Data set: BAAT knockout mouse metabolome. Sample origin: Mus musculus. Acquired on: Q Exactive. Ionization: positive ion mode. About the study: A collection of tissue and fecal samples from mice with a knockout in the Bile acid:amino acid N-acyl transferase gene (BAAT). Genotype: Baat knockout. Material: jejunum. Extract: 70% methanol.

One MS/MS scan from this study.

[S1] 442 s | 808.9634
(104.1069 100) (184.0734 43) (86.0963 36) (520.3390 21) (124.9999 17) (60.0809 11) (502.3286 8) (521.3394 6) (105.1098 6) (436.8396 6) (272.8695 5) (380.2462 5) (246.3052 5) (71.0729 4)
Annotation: By mass alone: 104.1069 C5H14NO+, 86.0963 C5H12N+, 60.0809 C3H10N+. Commonly read as 104.1069 (choline), though other structures fit.
